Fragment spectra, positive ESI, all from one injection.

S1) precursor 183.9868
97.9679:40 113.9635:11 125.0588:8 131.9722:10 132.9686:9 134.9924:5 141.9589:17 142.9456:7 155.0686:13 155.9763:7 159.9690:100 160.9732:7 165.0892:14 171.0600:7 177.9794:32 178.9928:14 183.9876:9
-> Likely inorganic or metal-containing ion. (p = 0.80). Elutes at 70 s.

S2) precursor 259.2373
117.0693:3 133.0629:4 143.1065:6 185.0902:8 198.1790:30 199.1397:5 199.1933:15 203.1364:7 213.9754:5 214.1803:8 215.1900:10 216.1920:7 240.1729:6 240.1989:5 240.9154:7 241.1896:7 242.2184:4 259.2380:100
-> Composition C14H31N2O2+; not identified further. A better scan would help confirm this. Elutes at 234 s.

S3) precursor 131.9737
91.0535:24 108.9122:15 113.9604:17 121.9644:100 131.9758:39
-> Likely inorganic or metal-containing ion. (p = 0.80). Elutes at 299 s.

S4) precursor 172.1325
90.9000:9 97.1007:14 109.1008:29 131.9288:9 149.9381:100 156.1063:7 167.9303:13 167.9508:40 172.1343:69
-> Precursor loses C2H5NO2 to 97.1007. By mass alone: 109.1008 C8H13+, 97.1007 C7H13+. Elutes at 400 s.

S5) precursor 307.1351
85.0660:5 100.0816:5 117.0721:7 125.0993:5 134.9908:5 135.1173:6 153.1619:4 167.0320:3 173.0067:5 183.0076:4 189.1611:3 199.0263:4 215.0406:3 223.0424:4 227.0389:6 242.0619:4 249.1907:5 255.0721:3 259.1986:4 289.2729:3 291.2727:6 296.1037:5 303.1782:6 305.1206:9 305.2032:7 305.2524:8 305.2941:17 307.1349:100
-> By mass alone: 153.1619 C11H21+, 135.1173 C10H15+. Elutes at 407 s.

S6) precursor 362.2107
105.0415:8 111.0824:8 149.1342:7 151.0965:23 173.1335:9 179.0264:7 188.1568:6 196.1820:7 204.0811:31[C15H10N+] 206.0567:9 230.2030:7 232.0742:100[C16H10NO+] 233.0807:8 249.0583:10 250.0847:82[C16H12NO2+] 251.0736:16 252.0882:15 253.0187:10 261.2300:9 278.2145:6 279.2416:7 296.0298:6 303.1438:6 316.1337:8 321.2358:36 340.1786:9 360.3161:6 360.3719:11
-> [M+H]+ of C24H27NO2; best candidate, uncertain: Octocrylene, CCCCC(CC)COC(=O)C(C#N)=C(c1ccccc1)c1ccccc1. Class: Benzene and substituted derivatives. (p = 0.61). Elutes at 442 s.
Possible structures for C24H27NO2 [M+H]+ (probability): Octocrylene, CCCCC(CC)COC(=O)C(C#N)=C(c1ccccc1)c1ccccc1 (61%); something else (39%)

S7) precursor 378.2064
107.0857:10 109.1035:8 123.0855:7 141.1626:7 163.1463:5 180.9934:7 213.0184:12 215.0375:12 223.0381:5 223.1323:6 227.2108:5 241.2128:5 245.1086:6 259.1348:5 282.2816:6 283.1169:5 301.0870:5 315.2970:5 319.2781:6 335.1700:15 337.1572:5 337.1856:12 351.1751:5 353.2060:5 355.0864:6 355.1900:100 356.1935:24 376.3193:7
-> By mass alone: 141.1626 C10H21+, 107.0857 C8H11+. Elutes at 471 s.

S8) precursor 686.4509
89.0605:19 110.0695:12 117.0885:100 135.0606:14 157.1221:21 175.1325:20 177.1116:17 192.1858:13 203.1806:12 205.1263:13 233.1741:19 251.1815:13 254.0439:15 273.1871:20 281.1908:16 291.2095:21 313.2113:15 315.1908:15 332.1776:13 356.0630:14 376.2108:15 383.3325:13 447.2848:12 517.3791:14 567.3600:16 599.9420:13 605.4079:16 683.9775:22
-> By mass alone: 89.0605 C4H9O2+. Possible markers: 89.0605 (polyethylene glycol unit). Elutes at 493 s.

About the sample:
Source: Homo sapiens
MS platform: maXis
Preparation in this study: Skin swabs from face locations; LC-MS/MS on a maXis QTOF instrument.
Sample: material: facial skin swab; time: day 14, 88 hours after use; treatment: Colgate facial cleanser
Dataset: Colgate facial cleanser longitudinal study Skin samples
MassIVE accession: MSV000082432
